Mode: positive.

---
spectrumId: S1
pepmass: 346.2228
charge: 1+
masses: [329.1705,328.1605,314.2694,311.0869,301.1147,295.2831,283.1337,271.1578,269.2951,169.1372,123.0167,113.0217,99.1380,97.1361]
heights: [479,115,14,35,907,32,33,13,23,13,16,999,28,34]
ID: Composition C17H32NO6+; not identified further. A better scan would help confirm this. Much of the strong signal is not assigned to this ion. It comes off at 222 s.

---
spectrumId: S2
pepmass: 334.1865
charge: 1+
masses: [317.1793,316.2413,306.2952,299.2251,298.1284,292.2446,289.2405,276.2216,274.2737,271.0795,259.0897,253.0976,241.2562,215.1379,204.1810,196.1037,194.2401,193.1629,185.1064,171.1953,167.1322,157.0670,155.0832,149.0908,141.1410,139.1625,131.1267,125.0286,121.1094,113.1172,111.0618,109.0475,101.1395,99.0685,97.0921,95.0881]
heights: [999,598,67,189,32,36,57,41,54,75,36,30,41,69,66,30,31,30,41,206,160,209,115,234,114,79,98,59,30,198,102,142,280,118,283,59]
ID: Composition C15H28NO7+; not identified further. A better scan would help confirm this. Much of the strong signal is not assigned to this ion. It comes off at 223 s.

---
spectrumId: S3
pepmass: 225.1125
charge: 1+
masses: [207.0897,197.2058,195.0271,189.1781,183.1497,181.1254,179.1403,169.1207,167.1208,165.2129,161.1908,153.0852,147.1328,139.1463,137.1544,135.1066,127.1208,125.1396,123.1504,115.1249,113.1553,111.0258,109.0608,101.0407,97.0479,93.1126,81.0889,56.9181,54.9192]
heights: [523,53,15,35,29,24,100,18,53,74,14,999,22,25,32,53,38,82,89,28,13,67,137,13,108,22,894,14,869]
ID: Composition C12H17O4+; not identified further. A better scan would help confirm this. Much of the strong signal is not assigned to this ion. It comes off at 225 s.

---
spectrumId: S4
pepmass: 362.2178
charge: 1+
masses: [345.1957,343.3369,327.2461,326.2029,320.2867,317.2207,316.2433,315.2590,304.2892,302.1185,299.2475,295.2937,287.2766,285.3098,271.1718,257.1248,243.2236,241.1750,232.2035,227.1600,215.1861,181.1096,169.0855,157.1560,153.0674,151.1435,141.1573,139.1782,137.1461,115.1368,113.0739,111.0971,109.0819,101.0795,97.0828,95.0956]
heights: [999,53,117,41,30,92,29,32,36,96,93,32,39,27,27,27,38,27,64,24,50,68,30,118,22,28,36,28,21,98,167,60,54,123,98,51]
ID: Composition C17H32NO7+; not identified further. A better scan would help confirm this. It comes off at 226 s.

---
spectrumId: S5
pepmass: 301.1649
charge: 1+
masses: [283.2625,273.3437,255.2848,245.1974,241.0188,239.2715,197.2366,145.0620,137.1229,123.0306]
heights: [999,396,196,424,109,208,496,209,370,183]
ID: Tentative composition C15H25O6+. This ion alone may not settle the call. It comes off at 227 s.

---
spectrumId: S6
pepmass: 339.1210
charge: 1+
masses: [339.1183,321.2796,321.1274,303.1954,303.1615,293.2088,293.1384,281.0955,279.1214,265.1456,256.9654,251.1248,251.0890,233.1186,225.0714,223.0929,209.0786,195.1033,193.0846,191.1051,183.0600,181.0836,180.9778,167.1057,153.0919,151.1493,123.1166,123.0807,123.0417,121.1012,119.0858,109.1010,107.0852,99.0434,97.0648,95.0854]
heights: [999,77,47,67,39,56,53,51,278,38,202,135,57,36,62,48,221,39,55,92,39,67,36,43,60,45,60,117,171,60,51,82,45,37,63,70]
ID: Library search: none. No confident formula. Small ions: 153.0919 C9H13O2+, 123.1166 C9H15+, 123.0807 C8H11O+, 121.1012 C9H13+, 119.0858 C9H11+, 109.1010 C8H13+, 107.0852 C8H11+, 95.0854 C7H11+. It comes off at 228 s.

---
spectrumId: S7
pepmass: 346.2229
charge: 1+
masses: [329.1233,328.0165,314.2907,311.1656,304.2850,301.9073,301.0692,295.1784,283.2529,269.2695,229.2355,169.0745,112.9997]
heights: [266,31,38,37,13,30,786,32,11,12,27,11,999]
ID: Composition C17H32NO6+; not identified further. A better scan would help confirm this. Much of the strong signal is not assigned to this ion. It comes off at 230 s.

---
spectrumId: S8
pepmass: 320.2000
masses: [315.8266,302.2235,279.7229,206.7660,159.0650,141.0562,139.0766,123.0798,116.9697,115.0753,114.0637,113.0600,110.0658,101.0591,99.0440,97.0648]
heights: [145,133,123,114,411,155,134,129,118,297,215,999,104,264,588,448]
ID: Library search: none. Candidate ion formulas, none certain: C15H31NO4P+, score 0.10. Small ions: 113.0600 C6H9O2+. It comes off at 231 s.

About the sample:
Mass spectrometer: LTQ Velos ETD
Preparation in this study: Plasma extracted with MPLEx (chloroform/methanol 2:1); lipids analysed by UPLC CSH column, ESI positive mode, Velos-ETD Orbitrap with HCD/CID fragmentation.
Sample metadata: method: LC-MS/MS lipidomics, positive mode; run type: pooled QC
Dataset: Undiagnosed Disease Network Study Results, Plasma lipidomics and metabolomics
